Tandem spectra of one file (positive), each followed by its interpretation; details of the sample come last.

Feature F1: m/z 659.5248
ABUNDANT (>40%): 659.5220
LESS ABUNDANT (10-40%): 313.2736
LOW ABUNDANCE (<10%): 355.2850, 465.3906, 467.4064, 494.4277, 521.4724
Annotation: Ion formula probably C41H71O6+. RT = 613 s.
Peak formulas, by exact mass: 659.5220 = precursor | 521.4724 = C37H61O+ (C4H10O5 lost) | 355.2850 = C21H39O4+ | 313.2736 = C19H37O3+

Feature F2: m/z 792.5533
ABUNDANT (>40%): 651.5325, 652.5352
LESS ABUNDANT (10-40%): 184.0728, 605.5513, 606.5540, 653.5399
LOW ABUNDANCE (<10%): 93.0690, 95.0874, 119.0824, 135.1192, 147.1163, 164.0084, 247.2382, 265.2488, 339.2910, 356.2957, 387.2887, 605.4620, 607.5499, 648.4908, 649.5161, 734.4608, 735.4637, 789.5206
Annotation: Composition C45H79NO8P+; not identified further. RT = 543 s

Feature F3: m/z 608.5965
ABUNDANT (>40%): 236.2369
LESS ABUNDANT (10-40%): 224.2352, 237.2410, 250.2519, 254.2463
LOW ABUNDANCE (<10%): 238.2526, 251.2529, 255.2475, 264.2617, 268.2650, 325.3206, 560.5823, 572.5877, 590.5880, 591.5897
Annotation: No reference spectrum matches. Formula candidates: C39H78NO3+, score 0.92. The first would be C39H77NO3 as [M+H]+. If C39H78NO3+: fragment formulas: 590.5880 C39H76NO2+, 268.2650 C17H34NO+, 250.2519 C17H32N+, 236.2369 C16H30N+. RT = 651 s

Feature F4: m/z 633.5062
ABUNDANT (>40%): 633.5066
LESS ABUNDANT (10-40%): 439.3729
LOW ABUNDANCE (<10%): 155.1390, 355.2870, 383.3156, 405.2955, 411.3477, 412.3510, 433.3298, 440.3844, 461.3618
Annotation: Composition C37H70NaO6+; not identified further. Class: Glycerolipids. RT = 594 s.
Peak formulas, by exact mass: 633.5066 = precursor | 461.3618 = C27H50NaO4+ (C10H20O2 lost) | 433.3298 = C25H46NaO4+ | 411.3477 = C25H47O4+ | 405.2955 = C23H42NaO4+ | 383.3156 = C23H43O4+

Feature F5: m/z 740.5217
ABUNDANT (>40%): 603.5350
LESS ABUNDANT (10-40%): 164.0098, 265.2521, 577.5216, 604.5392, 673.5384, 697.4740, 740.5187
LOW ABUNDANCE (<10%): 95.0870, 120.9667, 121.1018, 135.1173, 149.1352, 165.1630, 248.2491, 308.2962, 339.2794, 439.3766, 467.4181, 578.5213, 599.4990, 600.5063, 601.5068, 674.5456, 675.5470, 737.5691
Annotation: Ion formula probably C41H75NO8P+. The call may need more than this one scan. RT = 705 s.
Peak formulas, by exact mass: 740.5187 = precursor | 603.5350 = C39H71O4+ (C2H4NO4P lost) | 308.2962 = C20H38NO+ | 265.2521 = C18H33O+ | 164.0098 = C4H7NO4P+ | 121.1018 = C9H13+

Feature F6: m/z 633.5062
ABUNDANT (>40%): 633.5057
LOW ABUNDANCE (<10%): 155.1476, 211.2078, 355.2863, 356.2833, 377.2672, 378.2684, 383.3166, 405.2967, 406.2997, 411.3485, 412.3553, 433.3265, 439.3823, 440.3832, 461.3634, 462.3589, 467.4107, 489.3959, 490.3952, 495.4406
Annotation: C37H70NaO6+; most likely C37H70O6 as [M+Na]+. No structure assigned. A better scan would help confirm this. RT = 607 s.
Peak formulas, by exact mass: 633.5057 = precursor | 467.4107 = C29H55O4+ (C8H15NaO2 lost) | 433.3265 = C25H46NaO4+ | 411.3485 = C25H47O4+ | 405.2967 = C23H42NaO4+ | 383.3166 = C23H43O4+ | 377.2672 = C21H38NaO4+ | 355.2863 = C21H39O4+

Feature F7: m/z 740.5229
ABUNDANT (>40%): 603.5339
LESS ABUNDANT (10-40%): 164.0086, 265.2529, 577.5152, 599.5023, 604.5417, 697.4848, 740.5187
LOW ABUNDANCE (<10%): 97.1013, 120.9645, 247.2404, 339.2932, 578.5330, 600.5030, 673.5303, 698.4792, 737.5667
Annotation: Ion formula probably C41H75NO8P+. The call may need more than this one scan. RT = 724 s.
Peak formulas, by exact mass: 740.5187 = precursor | 698.4792 = C38H69NO8P+ (C3H6 lost) | 603.5339 = C39H71O4+ (C2H4NO4P lost) | 599.5023 = C39H67O4+ (C2H8NO4P lost) | 578.5330 = C40H68NO+ (CH7O7P lost) | 265.2529 = C18H33O+

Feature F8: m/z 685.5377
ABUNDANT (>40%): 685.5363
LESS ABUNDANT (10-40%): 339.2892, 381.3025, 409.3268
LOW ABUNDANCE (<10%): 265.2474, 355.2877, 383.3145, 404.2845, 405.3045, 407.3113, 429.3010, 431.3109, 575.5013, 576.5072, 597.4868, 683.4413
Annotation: Ion formula probably C41H74NaO6+. RT = 658 s.
Peak formulas, by exact mass: 685.5363 = precursor | 431.3109 = C25H44NaO4+ | 409.3268 = C23H46NaO4+ | 407.3113 = C23H44NaO4+ | 339.2892 = C21H39O3+

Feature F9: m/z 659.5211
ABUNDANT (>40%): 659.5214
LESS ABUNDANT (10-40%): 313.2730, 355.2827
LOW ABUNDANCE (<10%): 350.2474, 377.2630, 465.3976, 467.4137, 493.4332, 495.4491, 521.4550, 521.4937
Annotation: Ion formula probably C41H71O6+. RT = 615 s.
Peak formulas, by exact mass: 659.5214 = precursor | 521.4937 = C34H65O3+ (C7H6O3 lost) | 521.4550 = C33H61O4+ (C8H10O2 lost) | 355.2827 = C21H39O4+ | 313.2730 = C19H37O3+

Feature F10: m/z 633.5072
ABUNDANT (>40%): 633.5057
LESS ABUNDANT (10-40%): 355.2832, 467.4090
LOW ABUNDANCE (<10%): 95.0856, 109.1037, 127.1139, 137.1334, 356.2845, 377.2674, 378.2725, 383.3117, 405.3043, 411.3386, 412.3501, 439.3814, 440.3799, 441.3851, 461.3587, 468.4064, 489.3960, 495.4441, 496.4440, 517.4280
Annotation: Composition C37H70NaO6+; not identified further. A better scan would help confirm this. RT = 608 s

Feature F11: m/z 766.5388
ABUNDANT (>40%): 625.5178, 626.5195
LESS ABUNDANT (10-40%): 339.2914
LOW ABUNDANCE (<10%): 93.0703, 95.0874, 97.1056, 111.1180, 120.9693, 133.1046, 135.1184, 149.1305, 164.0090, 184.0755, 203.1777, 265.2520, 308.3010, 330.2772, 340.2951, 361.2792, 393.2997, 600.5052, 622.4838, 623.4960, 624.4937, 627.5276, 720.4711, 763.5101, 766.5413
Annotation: Composition C43H77NO8P+; not identified further. RT = 524 s

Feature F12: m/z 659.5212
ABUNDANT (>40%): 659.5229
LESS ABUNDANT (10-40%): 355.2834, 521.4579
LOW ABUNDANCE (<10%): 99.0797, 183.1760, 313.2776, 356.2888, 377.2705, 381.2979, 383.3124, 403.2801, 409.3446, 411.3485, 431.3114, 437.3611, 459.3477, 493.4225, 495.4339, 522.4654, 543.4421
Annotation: C39H72NaO6+; most likely C39H72O6 as [M+Na]+. No structure assigned. A better scan would help confirm this. RT = 630 s.
Peak formulas, by exact mass: 659.5229 = precursor | 521.4579 = C33H61O4+ (C6H11NaO2 lost) | 431.3114 = C25H44NaO4+ | 411.3485 = C25H47O4+ | 409.3446 = C27H46NaO+ | 403.2801 = C23H40NaO4+ | 383.3124 = C21H44NaO4+ | 377.2705 = C23H37O4+ | 99.0797 = C6H11O+

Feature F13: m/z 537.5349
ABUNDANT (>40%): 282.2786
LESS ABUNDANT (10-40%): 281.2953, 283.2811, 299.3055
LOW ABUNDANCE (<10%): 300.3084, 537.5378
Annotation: Tentatively N-[2-(hexadecanoylamino)ethyl]hexadecanamide, CCCCCCCCCCCCCCCC(=O)NCCNC(=O)CCCCCCCCCCCCCCC or a related isomer (C34H68N2O2, [M+H]+). RT = 720 s.
Possible structures for C34H68N2O2 [M+H]+ (probability): N-[2-(hexadecanoylamino)ethyl]hexadecanamide, CCCCCCCCCCCCCCCC(=O)NCCNC(=O)CCCCCCCCCCCCCCC, p=0.68 | something else, p=0.32
Peak formulas, by exact mass: 537.5378 = precursor | 299.3055 = C18H39N2O+ | 282.2786 = C18H36NO+ | 281.2953 = C18H37N2+

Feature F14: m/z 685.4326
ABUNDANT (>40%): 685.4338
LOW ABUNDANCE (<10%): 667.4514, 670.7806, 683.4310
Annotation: Ion formula probably C42H63NaO4P+. Another ion of the same compound would help confirm this. RT = 707 s

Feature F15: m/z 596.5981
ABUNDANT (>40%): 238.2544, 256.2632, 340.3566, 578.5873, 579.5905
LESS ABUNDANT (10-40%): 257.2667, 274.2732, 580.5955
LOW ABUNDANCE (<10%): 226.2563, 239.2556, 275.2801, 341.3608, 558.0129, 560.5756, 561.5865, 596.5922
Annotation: Tentatively the lipid Cer 38:0;O2 (C38H77NO3, [M+H]+). RT = 647 s.
Peak formulas, by exact mass: 596.5922 = precursor | 578.5873 = C38H76NO2+ (H2O lost) | 560.5756 = C38H74NO+ (2 H2O lost) | 340.3566 = C22H46NO+ | 274.2732 = C16H36NO2+ | 256.2632 = C16H34NO+ | 238.2544 = C16H32N+

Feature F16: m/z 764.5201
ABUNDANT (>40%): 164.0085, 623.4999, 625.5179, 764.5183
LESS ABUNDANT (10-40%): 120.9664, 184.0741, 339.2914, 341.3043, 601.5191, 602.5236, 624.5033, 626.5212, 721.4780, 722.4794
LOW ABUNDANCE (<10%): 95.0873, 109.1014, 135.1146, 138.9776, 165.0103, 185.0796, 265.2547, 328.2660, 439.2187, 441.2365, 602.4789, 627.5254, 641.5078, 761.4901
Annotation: Composition C41H76NNaO8P+; not identified further. RT = 567 s.
Peak formulas, by exact mass: 764.5183 = precursor | 721.4780 = C39H71NaO8P+ (C2H5N lost) | 641.5078 = C39H70NaO5+ (C2H6NO3P lost) | 623.4999 = C39H68NaO4+ (C2H8NO4P lost) | 341.3043 = C21H41O3+ | 164.0085 = C2H8NNaO4P+

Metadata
Instrument: maXis
Run type: blank
Method: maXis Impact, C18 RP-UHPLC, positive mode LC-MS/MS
Dataset: GFOP - Food - Plate4 fermented
Accession: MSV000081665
